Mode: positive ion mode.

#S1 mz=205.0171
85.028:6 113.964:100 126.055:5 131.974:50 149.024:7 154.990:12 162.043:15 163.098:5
Likely inorganic or metal-containing ion. Estimated probability 0.80. It comes off at 5.1 min.

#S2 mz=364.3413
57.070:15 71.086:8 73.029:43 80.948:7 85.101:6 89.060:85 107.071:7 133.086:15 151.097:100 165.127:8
Peaks explained: 151.097 C6H15O4+, 73.029 C3H5O2+, 57.070 C4H9+. Likely 2-[2-(2-tetradecoxyethoxy)ethoxy]ethanol, CCCCCCCCCCCCCCOCCOCCOCCO or a close isomer (C20H42O4, [M+NH4]+). Likely class: Organooxygen compounds. Estimated probability 0.71. It comes off at 5.4 min.
Ranked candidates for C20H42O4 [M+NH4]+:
- 2-[2-(2-tetradecoxyethoxy)ethoxy]ethanol, CCCCCCCCCCCCCCOCCOCCOCCO: 0.71
- none of these: 0.29

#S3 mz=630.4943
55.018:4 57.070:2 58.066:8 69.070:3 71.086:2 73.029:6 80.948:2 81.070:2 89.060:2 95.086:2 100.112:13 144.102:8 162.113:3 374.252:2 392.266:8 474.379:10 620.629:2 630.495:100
Formula candidates: C35H68NO8+ (score 0.83, explains 85%). Assuming C35H68NO8+: fragment formulas: 474.379 C26H52NO6+, 144.102 C7H14NO2+, 100.112 C6H14N+, 58.066 C3H8N+. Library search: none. It comes off at 5.2 min.

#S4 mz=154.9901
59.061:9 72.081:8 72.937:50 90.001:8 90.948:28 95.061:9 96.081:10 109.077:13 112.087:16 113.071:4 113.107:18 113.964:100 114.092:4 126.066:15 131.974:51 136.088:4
Likely inorganic or metal-containing ion. Estimated probability 0.80. It comes off at 5.4 min.

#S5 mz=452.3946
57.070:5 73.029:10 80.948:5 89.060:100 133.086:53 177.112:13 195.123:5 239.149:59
Main product ions: 239.149 C10H23O6+, 195.123 C8H19O5+, 73.029 C3H5O2+, 57.070 C4H9+. Likely CCCCCCCCCCCCCCOCCOCCOCCOCCOCCO or a close isomer (C24H50O6, [M+NH4]+). Likely class: Organooxygen compounds. Estimated probability 0.74. It comes off at 5.4 min.
Ranked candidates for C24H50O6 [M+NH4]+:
- CCCCCCCCCCCCCCOCCOCCOCCOCCOCCO: 0.74
- none of these: 0.26

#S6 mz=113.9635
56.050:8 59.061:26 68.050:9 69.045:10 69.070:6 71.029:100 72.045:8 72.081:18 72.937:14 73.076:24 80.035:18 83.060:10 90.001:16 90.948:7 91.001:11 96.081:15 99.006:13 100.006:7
Formula: undetermined. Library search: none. It comes off at 5.3 min.

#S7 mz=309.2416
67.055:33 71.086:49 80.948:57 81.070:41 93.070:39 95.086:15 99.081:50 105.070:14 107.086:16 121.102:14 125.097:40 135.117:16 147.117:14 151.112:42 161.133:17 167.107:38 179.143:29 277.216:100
Neutral losses: CH4O to 277.216. Fragment formulas: 277.216 C18H29O2+, 151.112 C10H15O+, 125.097 C8H13O+, 99.081 C6H11O+, 81.070 C6H9+, 71.086 C5H11+. Tentatively the lipid FA 18:3;O methyl ester (C19H32O3, [M+H]+). Estimated probability 0.61. It comes off at 5.2 min.

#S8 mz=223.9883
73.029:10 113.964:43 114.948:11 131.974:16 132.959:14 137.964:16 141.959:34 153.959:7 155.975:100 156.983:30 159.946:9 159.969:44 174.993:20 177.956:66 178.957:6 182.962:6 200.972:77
Likely inorganic or metal-containing ion. Estimated probability 0.80. It comes off at 5.1 min.

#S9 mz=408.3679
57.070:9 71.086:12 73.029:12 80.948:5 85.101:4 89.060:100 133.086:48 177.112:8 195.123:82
Main product ions: 195.123 C8H19O5+, 85.101 C6H13+, 73.029 C3H5O2+, 71.086 C5H11+, 57.070 C4H9+. [M+NH4]+ of C22H46O5; a weak lead is 2-[2-[2-(2-tetradecoxyethoxy)ethoxy]ethoxy]ethanol, CCCCCCCCCCCCCCOCCOCCOCCOCCO or something close to it. Likely class: Organooxygen compounds. Estimated probability 0.63. It comes off at 5.4 min.
Ranked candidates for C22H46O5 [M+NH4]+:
- 2-[2-[2-(2-tetradecoxyethoxy)ethoxy]ethoxy]ethanol, CCCCCCCCCCCCCCOCCOCCOCCOCCO: 0.63
- none of these: 0.37

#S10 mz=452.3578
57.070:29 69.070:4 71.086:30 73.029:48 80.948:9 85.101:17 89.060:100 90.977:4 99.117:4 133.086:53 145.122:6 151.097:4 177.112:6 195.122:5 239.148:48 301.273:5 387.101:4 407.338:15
Neutral losses: CH3NO to 407.338. Fragment formulas: 239.148 C10H23O6+, 133.086 C6H13O3+, 89.060 C4H9O2+, 73.029 C3H5O2+. C23H50NO7+; most likely C23H46O7 as [M+NH4]+. No structure assigned. Likely class: Carboxylic acids and derivatives. Estimated probability 0.87. It comes off at 5.3 min.
Ranked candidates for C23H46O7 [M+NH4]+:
- CCCCCCCCCCCCOCCOCCOCCOCCOCCOC=O (in silico): 0.09
- C=CCCCCCCCCCOCCOCCOCCOCCOCCOCCO: 0.07
- none of these: 0.84

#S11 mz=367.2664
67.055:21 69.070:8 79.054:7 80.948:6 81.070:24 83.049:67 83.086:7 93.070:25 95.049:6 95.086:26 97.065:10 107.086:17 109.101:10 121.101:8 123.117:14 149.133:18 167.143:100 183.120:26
Small ions: 95.086 C7H11+, 93.070 C7H9+, 83.049 C5H7O+. Formula candidates: C22H39O2S+ (score 0.32, explains 94%). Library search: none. It comes off at 5.1 min.

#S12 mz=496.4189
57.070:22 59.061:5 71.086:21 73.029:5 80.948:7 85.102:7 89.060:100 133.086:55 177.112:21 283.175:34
Assigned ions: 283.175 C12H27O7+, 71.086 C5H11+, 57.070 C4H9+. [M+NH4]+ of C26H54O7; a weak lead is 3,6,9,12,15,18-Hexaoxadotriacontan-1-ol, CCCCCCCCCCCCCCOCCOCCOCCOCCOCCOCCO or something close to it. Likely class: Organooxygen compounds. Estimated probability 0.58. It comes off at 5.4 min.
Ranked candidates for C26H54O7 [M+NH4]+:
- 3,6,9,12,15,18-Hexaoxadotriacontan-1-ol, CCCCCCCCCCCCCCOCCOCCOCCOCCOCCOCCO: 0.58
- none of these: 0.42

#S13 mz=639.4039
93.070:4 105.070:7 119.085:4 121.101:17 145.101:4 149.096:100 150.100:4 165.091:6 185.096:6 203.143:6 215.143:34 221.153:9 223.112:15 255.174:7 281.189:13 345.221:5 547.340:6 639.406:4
Main product ions: 215.143 C15H19O+, 149.096 C10H13O+, 121.101 C9H13+. Best ion formula, uncertain: C42H55O5+. Estimated probability 0.58. It comes off at 5.2 min.

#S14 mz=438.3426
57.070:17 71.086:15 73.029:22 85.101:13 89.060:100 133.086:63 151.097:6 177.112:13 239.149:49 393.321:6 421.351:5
Peaks explained: 239.149 C10H23O6+, 133.086 C6H13O3+, 89.060 C4H9O2+, 73.029 C3H5O2+. C22H48NO7+; most likely C22H44O7 as [M+NH4]+. No structure assigned. Likely class: Carboxylic acids and derivatives. Estimated probability 0.85. It comes off at 5.1 min.

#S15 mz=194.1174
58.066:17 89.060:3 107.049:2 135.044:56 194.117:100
Neutral losses: C3H9N to 135.044. Assigned ions: 135.044 C8H7O2+, 107.049 C7H7O+, 58.066 C3H8N+. [M]+ of C11H16NO2; best candidate, uncertain: (4-carboxyphenyl)methyl-trimethylazanium, C[N+](C)(C)Cc1ccc(C(=O)O)cc1. Estimated probability 0.58. It comes off at 5.4 min.
Ranked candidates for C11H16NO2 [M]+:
- (4-carboxyphenyl)methyl-trimethylazanium, C[N+](C)(C)Cc1ccc(C(=O)O)cc1: 0.58
- (3-carboxyphenyl)methyl-trimethylazanium, C[N+](C)(C)Cc1cccc(C(=O)O)c1: 0.06
- none of these: 0.36

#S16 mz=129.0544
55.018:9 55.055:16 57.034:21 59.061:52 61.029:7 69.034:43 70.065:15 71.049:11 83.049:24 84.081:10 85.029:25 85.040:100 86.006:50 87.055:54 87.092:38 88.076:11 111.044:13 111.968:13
Neutral losses: H2O to 111.044, CH2O2 to 83.049, C2H4O2 to 69.034, C2H2O3 to 55.055. Small ions: 87.055 C3H7N2O+, 85.040 C3H5N2O+, 59.061 C2H7N2+. Formula: undetermined. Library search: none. It comes off at 5.4 min.

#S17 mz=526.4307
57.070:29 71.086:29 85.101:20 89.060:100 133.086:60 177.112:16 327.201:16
Fragment formulas: 327.201 C14H31O8+, 85.101 C6H13+, 71.086 C5H11+, 57.070 C4H9+. Likely CCCCCCCCCCCCCOCCOCCOCCOCCOCCOCCOCCO or a close isomer (C27H56O8, [M+NH4]+). Likely class: Organooxygen compounds. Estimated probability 0.70. It comes off at 5.0 min.
Ranked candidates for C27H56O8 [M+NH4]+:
- CCCCCCCCCCCCCOCCOCCOCCOCCOCCOCCOCCO: 0.70
- CC(C)CCCCCCCCCCOCCOCCOCCOCCOCCOCCOCCO: 0.04
- none of these: 0.26

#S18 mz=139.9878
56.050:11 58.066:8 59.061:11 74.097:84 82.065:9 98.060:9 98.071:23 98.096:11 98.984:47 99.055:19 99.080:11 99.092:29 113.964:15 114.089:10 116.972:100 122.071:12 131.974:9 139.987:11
Likely inorganic or metal-containing ion. A better scan would help confirm this. Estimated probability 0.78. It comes off at 5.0 min.

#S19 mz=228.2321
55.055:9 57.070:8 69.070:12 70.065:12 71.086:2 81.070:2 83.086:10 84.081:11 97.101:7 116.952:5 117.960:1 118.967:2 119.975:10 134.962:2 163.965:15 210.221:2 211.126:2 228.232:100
Neutral losses: H2O to 210.221. Peaks explained: 84.081 C5H10N+, 83.086 C6H11+, 70.065 C4H8N+, 69.070 C5H9+. C14H30NO+; most likely C14H29NO as [M+H]+. No structure assigned. Estimated probability 0.89. It comes off at 5.4 min.

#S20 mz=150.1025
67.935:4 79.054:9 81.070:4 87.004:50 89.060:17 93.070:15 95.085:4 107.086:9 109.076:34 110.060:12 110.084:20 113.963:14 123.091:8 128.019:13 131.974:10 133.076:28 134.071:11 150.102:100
Neutral losses: NH3 to 133.076, HCN to 123.091. Ion formula C8H12N3+; adduct and structure open. A better scan would help confirm this. It comes off at 5.3 min.

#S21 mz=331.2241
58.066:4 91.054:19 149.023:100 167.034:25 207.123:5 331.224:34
Ion formula C19H32NaO3+; adduct and structure open. This ion alone may not settle the call. It comes off at 5.2 min.

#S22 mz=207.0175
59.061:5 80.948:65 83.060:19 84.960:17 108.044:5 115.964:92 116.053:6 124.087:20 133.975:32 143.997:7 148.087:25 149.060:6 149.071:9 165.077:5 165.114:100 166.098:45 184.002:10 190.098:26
Small ions: 83.060 C4H7N2+, 59.061 C2H7N2+. Formula: undetermined. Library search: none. It comes off at 5.1 min.

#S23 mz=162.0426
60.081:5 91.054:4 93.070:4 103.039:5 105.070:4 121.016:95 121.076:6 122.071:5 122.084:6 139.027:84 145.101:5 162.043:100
Likely calcium adduct ion: CaC2H10N4O2+. Estimated probability 0.67. It comes off at 5.3 min.

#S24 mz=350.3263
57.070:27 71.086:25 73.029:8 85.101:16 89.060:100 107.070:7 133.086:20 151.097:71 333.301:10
Neutral losses: NH3 to 333.301. Fragment formulas: 151.097 C6H15O4+, 85.101 C6H13+, 71.086 C5H11+, 57.070 C4H9+. [M+NH4]+ of C19H40O4; a weak lead is 2-[2-(2-tridecoxyethoxy)ethoxy]ethanol, CCCCCCCCCCCCCOCCOCCOCCO or something close to it. Likely class: Organooxygen compounds. Estimated probability 0.58. It comes off at 5.2 min.
Ranked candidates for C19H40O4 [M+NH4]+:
- 2-[2-(2-tridecoxyethoxy)ethoxy]ethanol, CCCCCCCCCCCCCOCCOCCOCCO: 0.58
- 2-[2-[2-(11-methyldodecoxy)ethoxy]ethoxy]ethanol, CC(C)CCCCCCCCCCOCCOCCOCCO: 0.07
- none of these: 0.35

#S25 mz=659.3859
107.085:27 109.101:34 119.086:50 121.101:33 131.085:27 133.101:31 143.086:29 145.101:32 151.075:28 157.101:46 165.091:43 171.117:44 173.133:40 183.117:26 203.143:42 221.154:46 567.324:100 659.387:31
Small ions: 171.117 C13H15+, 157.101 C12H13+, 119.086 C9H11+. Formula candidates: C41H56O5P+ (score 0.13, explains 100%). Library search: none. It comes off at 5.4 min.

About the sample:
Source given for the study: environmental samples
Mass spectrometer: Q Exactive
Preparation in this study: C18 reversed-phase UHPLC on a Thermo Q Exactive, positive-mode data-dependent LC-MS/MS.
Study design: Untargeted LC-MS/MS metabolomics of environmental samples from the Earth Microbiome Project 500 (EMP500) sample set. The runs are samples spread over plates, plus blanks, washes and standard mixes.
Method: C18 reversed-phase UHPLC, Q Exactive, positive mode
Project: EMP 500 Metabolomics
